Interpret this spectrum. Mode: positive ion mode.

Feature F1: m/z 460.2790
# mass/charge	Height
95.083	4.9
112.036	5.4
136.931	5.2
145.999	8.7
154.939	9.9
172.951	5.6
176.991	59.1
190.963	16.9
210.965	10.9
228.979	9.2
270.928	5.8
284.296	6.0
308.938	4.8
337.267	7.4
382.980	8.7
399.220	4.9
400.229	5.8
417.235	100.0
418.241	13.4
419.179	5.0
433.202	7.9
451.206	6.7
Ion C21H44NNaO6P+, likely [M+Na]+ of C21H44NO6P; structure open. This scan alone may not settle the call. Estimated probability 0.90. Observed at 6.9 min.
Assigned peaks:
- m/z 112.036 C3H7NNaO2+
- m/z 145.999 C4H5NO3P+
- m/z 176.991 C3H7NaO5P+
- m/z 337.267 C19H38NaO3+ (C2H6NO3P lost)
- m/z 417.235 C19H39NaO6P+ (C2H5N lost)

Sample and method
Species: Homo sapiens
Instrument: maXis
Study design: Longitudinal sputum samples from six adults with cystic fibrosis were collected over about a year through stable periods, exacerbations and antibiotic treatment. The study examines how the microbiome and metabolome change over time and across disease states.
Sample: method: Bruker maXis Impact II, C18 reversed-phase LC-MS/MS; material: sputum; clinical group: cystic fibrosis; extract: ethyl acetate and methanol
Title: Longitudinal CF Sputum Samples
